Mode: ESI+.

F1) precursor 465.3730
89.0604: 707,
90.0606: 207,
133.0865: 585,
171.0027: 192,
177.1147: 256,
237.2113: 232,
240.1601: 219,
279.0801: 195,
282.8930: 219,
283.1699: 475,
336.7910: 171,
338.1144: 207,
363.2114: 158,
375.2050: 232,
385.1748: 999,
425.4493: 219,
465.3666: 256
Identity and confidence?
No formula scored well. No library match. Eluted at 6.8 min.

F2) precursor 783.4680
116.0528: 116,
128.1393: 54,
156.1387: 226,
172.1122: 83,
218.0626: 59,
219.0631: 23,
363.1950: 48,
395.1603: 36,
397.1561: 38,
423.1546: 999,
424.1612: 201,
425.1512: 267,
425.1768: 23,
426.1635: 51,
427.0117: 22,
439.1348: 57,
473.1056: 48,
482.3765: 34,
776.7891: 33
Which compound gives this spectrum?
No formula scored well. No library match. Eluted at 7.0 min.

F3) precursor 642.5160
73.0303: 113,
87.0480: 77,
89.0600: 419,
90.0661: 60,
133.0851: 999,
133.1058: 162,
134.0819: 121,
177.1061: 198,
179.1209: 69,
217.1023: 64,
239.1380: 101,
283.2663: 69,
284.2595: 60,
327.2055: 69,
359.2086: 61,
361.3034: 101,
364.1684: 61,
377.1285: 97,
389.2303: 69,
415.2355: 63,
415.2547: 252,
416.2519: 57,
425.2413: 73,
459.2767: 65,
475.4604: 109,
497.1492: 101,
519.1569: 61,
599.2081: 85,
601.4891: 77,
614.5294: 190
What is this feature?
Best ion formula, uncertain: C33H72NO10+. Eluted at 7.0 min.

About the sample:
Instrument: Xevo TQ MS
Study design: Pure cultures of the hyperparasitic fungus Lecanicillium psalliotae were grown on different solid substrates (oats, brown rice, white rice, coffee) to compare their metabolite profiles. Runs include blanks and a pooled QC.
Run details: run type: blank
Dataset: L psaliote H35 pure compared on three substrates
Tags: Hyperparasite fungi
Accession: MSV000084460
